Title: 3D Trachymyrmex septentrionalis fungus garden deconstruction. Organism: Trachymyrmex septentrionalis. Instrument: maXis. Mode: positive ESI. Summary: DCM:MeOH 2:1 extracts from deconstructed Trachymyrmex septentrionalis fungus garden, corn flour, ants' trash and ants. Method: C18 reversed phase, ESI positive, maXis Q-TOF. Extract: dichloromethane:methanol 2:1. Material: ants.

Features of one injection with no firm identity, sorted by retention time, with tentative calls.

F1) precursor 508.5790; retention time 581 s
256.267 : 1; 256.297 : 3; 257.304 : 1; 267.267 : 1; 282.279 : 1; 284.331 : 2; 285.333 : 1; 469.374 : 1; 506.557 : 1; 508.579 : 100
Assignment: Ion formula C35H74N+; adduct and structure open. A better scan would help confirm this.

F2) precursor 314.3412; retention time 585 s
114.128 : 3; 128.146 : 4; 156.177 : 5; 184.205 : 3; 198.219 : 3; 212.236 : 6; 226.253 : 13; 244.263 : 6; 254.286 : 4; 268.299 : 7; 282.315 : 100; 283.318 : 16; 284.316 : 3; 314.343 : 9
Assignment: Precursor loses CH4O to 282.315. Tentative composition C20H44NO+. A better scan would help confirm this. Estimated probability 0.80.

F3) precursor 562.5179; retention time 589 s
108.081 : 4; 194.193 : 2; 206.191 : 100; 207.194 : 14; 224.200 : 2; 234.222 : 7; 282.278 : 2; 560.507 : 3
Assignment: A weak lead: Cer 36:3;O2, C36H67NO3, [M+H]+. Estimated probability 0.54.

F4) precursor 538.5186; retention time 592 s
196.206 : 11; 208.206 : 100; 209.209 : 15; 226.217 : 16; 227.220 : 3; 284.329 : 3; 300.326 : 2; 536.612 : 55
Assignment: A weak lead: Cer 34:1;O2, C34H67NO3, [M+H]+. Estimated probability 0.66.

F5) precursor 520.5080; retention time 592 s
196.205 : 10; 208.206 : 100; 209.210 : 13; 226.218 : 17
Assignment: Candidate ion formulas, none certain: C34H66NO2+, score 0.67. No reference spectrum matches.

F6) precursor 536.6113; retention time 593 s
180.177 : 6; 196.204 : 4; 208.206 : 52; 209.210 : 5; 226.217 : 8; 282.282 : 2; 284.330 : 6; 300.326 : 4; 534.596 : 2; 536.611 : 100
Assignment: Candidate ion formulas, none certain: C37H78N+, score 0.13. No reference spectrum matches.

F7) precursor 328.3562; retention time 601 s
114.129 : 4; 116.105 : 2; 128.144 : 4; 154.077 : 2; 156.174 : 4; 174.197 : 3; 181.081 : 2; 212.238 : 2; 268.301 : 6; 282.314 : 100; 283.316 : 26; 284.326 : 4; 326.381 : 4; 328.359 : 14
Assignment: Ion formula C21H46NO+; adduct and structure open. A better scan would help confirm this.

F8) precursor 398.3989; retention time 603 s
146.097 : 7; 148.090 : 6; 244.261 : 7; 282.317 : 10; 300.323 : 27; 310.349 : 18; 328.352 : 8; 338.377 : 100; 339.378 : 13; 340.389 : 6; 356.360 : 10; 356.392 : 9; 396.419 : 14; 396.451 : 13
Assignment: Ion formula C25H52NO2+; adduct and structure open. A better scan would help confirm this. Estimated probability 0.91.

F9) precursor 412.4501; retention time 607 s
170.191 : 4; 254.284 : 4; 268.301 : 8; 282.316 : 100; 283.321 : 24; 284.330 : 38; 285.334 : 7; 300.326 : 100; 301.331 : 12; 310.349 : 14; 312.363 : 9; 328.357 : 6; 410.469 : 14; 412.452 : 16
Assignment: Tentative composition C27H58NO+. Estimated probability 0.74.

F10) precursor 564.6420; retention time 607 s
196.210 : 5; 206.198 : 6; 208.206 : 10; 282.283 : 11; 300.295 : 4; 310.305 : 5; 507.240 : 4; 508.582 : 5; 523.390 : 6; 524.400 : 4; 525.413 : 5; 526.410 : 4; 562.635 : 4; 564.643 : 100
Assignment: Precursor loses C4H8 to 508.582. Tentative composition C39H82N+. A better scan would help confirm this.

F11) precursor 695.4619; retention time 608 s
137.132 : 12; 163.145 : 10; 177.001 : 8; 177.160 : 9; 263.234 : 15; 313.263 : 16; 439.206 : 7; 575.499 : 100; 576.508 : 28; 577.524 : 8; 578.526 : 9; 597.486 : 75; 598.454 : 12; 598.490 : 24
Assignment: Precursor loses H3PO4 to 597.486. Likely formula C37H69O8P ([M+Na]+, ion C37H69NaO8P+). Estimated probability 0.98.

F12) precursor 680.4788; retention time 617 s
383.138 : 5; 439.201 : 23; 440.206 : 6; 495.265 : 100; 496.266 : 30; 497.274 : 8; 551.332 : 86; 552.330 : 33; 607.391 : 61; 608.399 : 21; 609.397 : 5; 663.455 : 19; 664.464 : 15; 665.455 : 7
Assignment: Precursor loses NH3 to 663.455. Tentative composition C42H67NO4P+. Estimated probability 0.86.

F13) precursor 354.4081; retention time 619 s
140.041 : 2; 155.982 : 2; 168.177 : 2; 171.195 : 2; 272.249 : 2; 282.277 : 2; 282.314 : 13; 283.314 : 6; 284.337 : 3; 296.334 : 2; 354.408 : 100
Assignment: Ion formula C24H52N+; adduct and structure open.

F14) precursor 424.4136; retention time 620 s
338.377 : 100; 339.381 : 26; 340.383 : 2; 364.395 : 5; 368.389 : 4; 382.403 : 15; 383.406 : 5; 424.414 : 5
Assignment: Precursor loses C2H2O to 382.403. Tentative composition C27H54NO2+. Estimated probability 0.76.

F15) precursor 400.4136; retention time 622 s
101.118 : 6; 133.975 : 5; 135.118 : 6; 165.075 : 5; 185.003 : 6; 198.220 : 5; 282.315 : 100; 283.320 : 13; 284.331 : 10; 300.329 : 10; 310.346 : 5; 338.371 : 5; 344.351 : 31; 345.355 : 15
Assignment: Tentative composition C25H54NO2+. A better scan would help confirm this. Estimated probability 0.77.

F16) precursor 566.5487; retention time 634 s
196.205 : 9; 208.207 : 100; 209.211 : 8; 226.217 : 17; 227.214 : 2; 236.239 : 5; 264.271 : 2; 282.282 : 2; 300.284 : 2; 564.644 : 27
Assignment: A weak lead: Cer 36:1;O2, C36H71NO3, [M+H]+. A better scan would help confirm this. Estimated probability 0.53.

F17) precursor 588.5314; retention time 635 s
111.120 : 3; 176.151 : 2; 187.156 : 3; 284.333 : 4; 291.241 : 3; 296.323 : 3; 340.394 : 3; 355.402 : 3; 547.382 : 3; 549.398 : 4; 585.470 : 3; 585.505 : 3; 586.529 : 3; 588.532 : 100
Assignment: Ion formula C36H71NNaO3+; adduct and structure open. Another ion of the same compound would help confirm this.

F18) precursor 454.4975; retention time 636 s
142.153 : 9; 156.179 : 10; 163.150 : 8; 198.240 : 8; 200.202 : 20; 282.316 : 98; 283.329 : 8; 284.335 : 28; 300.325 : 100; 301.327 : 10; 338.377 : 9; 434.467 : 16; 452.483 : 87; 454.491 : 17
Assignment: Tentative composition C30H64NO+. A better scan would help confirm this.

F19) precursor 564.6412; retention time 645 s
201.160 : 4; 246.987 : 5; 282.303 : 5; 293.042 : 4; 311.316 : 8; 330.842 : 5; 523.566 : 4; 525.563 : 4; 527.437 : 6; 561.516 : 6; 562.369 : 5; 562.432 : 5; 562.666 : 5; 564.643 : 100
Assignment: Tentative composition C39H82N+. A better scan would help confirm this.

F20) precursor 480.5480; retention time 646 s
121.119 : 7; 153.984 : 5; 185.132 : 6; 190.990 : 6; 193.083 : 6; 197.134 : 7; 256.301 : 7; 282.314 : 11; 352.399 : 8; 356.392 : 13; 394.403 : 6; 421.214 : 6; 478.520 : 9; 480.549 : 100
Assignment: Tentative composition C33H70N+. A better scan would help confirm this.

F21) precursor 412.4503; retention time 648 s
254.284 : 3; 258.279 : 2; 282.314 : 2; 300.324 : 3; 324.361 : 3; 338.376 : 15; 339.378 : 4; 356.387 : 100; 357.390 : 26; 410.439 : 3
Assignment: Tentative composition C27H58NO+. A better scan would help confirm this.

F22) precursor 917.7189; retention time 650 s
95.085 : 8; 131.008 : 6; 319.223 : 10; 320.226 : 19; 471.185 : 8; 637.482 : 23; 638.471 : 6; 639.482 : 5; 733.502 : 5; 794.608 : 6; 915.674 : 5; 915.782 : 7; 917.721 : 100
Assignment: Tentative composition C57H98NaO7+. This spectrum alone may not be enough to confirm it.

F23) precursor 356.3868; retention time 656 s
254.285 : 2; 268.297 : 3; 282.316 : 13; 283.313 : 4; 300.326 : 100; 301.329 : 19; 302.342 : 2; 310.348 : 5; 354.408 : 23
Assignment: Precursor loses C4H8 to 300.326. Tentative composition C23H50NO+. Possibly formed in the source. Estimated probability 0.57.

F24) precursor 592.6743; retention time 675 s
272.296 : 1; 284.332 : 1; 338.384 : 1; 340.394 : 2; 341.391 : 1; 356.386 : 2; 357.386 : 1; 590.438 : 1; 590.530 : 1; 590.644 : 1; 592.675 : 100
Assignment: Tentative composition C41H86N+.

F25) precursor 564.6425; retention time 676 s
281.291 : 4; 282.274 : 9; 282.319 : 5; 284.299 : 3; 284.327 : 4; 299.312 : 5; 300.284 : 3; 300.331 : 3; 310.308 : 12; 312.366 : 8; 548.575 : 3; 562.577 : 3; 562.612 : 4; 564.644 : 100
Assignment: Tentative composition C39H82N+.

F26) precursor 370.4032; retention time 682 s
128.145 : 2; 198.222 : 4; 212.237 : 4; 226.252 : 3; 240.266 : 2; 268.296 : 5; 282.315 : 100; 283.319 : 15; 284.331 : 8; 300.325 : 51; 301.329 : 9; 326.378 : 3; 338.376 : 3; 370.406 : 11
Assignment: Tentative composition C24H52NO+. A better scan would help confirm this. Estimated probability 0.81.

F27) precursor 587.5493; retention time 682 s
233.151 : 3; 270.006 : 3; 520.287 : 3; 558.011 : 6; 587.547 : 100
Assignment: Ion formula C36H72N2NaO2+; adduct and structure open. Another ion of the same compound would help confirm this.

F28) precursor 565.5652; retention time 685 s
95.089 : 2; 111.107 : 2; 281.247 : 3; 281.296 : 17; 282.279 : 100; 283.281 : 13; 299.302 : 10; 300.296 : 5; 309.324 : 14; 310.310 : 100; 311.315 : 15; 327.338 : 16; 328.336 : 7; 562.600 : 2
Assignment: Likely N-[2-(hexadecanoylamino)ethyl]octadecanamide, CCCCCCCCCCCCCCCCCC(=O)NCCNC(=O)CCCCCCCCCCCCCCC or a close isomer (C36H72N2O2, [M+H]+). Class: Fatty Acyls. Estimated probability 0.73.
Candidates for C36H72N2O2 [M+H]+, with the chance of each: N-[2-(hexadecanoylamino)ethyl]octadecanamide, CCCCCCCCCCCCCCCCCC(=O)NCCNC(=O)CCCCCCCCCCCCCCC (73%) | none of these (27%)

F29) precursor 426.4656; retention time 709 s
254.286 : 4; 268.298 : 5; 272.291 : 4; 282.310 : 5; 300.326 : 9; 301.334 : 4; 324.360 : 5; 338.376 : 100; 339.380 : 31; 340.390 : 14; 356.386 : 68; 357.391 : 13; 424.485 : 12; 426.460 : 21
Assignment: Tentative composition C28H60NO+. A better scan would help confirm this.
